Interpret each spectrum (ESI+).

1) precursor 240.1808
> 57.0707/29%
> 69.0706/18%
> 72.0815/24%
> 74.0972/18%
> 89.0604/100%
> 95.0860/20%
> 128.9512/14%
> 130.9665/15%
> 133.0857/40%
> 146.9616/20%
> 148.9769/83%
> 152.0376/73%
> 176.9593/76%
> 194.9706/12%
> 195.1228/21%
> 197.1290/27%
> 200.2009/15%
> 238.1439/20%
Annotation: Ion formula probably C10H26NO5+. Much of the strong signal is not assigned to this ion. Eluted at 218 s.

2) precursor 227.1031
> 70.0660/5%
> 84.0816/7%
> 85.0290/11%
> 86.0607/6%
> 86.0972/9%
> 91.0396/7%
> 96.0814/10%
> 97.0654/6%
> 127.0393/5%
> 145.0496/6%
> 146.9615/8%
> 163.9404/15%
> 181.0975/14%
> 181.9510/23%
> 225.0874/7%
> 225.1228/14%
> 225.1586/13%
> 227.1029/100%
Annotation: Precursor loses CH2O2 to 181.0975. By mass alone: 127.0393 C6H7O3+, 97.0654 C6H9O+, 96.0814 C6H10N+, 91.0396 C3H7O3+, 86.0972 C5H12N+, 86.0607 C4H8NO+, 85.0290 C4H5O2+, 84.0816 C5H10N+, 70.0660 C4H8N+. Often a marker: 86.0972 (leucine or isoleucine immonium), 84.0816 (lysine or pipecolate immonium), 70.0660 (proline immonium); isomers are possible. Formula: undetermined. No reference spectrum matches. Eluted at 208 s.

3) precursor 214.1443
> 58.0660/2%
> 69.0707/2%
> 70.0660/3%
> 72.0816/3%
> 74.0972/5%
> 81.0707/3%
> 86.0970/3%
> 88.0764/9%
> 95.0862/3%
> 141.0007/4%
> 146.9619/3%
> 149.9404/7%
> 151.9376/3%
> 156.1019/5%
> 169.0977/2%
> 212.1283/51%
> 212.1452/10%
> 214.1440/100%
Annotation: Composition C11H20NO3+; not identified further. Eluted at 208 s.

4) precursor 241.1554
> 58.0659/2% "C3H8N+"
> 84.0814/2% "C5H10N+"
> 127.0506/2% "C5H7N2O2+"
> 128.1074/1% "C7H14NO+"
> 152.0378/5%
> 182.1177/1% "C10H16NO2+ loss of C2H5NO"
> 184.0972/1% "C9H14NO3+ loss of C3H7N"
> 196.0966/2% "C10H14NO3+ loss of C2H7N"
> 223.1080/1%
> 239.1039/1%
> 239.1430/3%
> 241.1549/100% "C12H21N2O3+ precursor"
Annotation: Ion formula probably C12H21N2O3+. This spectrum alone may not be enough to confirm it. (p = 0.77). Eluted at 210 s.

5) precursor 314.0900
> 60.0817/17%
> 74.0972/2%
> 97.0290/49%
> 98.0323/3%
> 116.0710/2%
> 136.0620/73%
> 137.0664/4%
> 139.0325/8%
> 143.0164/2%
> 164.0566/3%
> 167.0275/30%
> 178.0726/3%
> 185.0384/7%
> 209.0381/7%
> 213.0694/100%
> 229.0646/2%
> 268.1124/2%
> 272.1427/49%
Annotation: By mass alone: 136.0620 C5H6N5+, 97.0290 C5H5O2+, 60.0817 C3H10N+. Often a marker: 136.0620 (protonated adenine); isomers are possible. Formula: undetermined. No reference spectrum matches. Eluted at 211 s.

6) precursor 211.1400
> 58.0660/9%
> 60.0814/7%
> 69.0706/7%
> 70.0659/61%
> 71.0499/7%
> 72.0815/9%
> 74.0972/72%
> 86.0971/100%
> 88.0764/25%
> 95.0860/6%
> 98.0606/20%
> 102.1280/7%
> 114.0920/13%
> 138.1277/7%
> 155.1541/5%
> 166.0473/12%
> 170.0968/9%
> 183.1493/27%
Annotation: By mass alone: 138.1277 C9H16N+, 102.1280 C6H16N+. Candidate ion formulas, none certain: C6H19N4O4+ (76% of fragment height). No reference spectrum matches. Eluted at 202 s.

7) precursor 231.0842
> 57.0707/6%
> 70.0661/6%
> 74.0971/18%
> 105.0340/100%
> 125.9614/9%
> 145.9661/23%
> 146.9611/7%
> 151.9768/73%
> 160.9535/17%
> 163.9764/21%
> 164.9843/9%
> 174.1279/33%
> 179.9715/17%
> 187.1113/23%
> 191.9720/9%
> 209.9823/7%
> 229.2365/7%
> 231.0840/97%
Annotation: Composition C8H16NaO6+; not identified further. This ion alone may not settle the call. Much of the strong signal is not assigned to this ion. Eluted at 292 s.

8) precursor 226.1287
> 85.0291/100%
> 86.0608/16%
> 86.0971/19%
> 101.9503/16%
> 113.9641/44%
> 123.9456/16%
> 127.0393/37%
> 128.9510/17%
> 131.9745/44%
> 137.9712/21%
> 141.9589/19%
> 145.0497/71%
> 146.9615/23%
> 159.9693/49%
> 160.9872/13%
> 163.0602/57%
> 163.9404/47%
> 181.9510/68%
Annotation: [M+NH4]+ of C8H16O6; a weak lead is Eleutheroside C, CCOC1OC(CO)C(O)C(O)C1O or something close to it. Much of the strong signal is not assigned to this ion. Eluted at 293 s.

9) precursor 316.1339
> 60.0816/26% "C3H10N+"
> 97.0290/42% "C5H5O2+"
> 107.0609/3%
> 125.0171/6% "C5H5N2S+"
> 136.0620/60%
> 137.0666/3%
> 139.0326/21% "C6H7N2S+"
> 164.0571/3%
> 167.0276/58% "C7H7N2OS+"
> 168.0312/5%
> 179.0819/4%
> 185.0382/12% "C7H9N2O2S+"
> 213.0694/100% "C9H13N2O2S+"
> 214.0725/11%
> 215.0644/5% "C12H11N2S+"
> 237.0471/3%
> 272.1429/25% "C12H22N3O2S+ loss of CO2"
> 273.1457/4%
Annotation: Ion formula probably C13H22N3O4S+. (p = 0.59). Eluted at 210 s.

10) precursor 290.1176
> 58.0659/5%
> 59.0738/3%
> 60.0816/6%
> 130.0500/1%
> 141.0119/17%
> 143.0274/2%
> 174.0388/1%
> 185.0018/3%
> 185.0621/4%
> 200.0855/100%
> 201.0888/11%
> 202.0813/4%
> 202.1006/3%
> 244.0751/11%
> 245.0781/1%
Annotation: Precursor loses C2H6O to 244.0751. Candidate ion formulas, none certain: C11H20N3O4S+ (72% of fragment height). If right, neutral C11H19N3O4S, [M+H]+. Under C11H20N3O4S+: main product ions: 244.0751 C9H14N3O3S+, 200.0855 C8H14N3OS+, 141.0119 C5H5N2OS+, 60.0816 C3H10N+, 58.0659 C3H8N+. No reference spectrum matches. Eluted at 209 s.

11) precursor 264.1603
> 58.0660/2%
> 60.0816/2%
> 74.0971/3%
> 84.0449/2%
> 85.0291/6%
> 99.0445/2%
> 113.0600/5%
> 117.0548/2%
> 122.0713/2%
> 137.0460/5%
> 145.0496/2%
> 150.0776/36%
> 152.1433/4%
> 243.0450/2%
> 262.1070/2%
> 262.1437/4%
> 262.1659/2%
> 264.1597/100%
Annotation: By mass alone: 152.1433 C10H18N+, 117.0548 C5H9O3+, 113.0600 C6H9O2+, 99.0445 C5H7O2+, 85.0291 C4H5O2+, 74.0971 C4H12N+, 60.0816 C3H10N+. Often a marker: 85.0291 (the acylcarnitine marker); isomers are possible. Formula: undetermined. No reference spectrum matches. Eluted at 212 s.

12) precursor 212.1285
> 58.0660/5% "C3H8N+"
> 60.0816/5% "C3H10N+"
> 70.0658/3% "C4H8N+"
> 72.0814/4% "C4H10N+"
> 74.0972/5% "C4H12N+"
> 86.0972/4% "C5H12N+"
> 88.0763/11% "C4H10NO+"
> 95.0498/3% "C6H7O+"
> 95.0860/3% "C7H11+"
> 123.0921/4%
> 128.9509/5%
> 141.0005/3%
> 146.9616/6%
> 149.9407/8%
> 151.9375/4%
> 156.1021/6% "C8H14NO2+ loss of C3H4O"
> 198.0764/3%
> 212.1280/100% "C11H18NO3+ precursor"
Annotation: Ion formula probably C11H18NO3+. (p = 0.90). Eluted at 202 s.

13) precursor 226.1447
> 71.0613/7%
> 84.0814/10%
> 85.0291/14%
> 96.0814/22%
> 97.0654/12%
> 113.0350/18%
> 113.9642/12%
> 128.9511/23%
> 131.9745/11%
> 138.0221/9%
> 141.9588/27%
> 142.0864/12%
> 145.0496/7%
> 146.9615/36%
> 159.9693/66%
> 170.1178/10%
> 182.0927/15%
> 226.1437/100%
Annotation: By mass alone: 97.0654 C6H9O+, 96.0814 C6H10N+, 85.0291 C4H5O2+, 84.0814 C5H10N+. Often a marker: 84.0814 (lysine or pipecolate immonium); isomers are possible. Formula: undetermined. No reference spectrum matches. Eluted at 213 s.

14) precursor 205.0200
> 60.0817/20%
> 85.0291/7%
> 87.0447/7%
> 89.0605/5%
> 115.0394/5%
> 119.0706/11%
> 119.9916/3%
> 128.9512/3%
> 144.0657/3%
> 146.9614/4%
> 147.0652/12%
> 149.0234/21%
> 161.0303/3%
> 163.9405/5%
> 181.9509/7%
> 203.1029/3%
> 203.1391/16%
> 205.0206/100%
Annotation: Precursor loses CO2 to 161.0303. Formula: undetermined. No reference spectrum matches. Eluted at 203 s.

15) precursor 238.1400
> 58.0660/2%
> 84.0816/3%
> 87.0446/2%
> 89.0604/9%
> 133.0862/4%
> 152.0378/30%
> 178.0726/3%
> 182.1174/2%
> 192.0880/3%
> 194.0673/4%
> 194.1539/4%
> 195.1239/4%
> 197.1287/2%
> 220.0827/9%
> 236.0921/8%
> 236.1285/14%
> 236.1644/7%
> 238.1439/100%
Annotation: By mass alone: 133.0862 C6H13O3+, 89.0604 C4H9O2+, 87.0446 C4H7O2+, 84.0816 C5H10N+, 58.0660 C3H8N+. Often a marker: 89.0604 (polyethylene glycol unit); isomers are possible. Formula: undetermined. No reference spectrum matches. Eluted at 212 s.

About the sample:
Source: Theonella swinhoei
Mass spectrometer: Q Exactive
Material: whole sponge
Strain: yellow chemotype
Project: Theonella swinhoei (yellow chemotype) and Entotheonella enriched cell fractions
MassIVE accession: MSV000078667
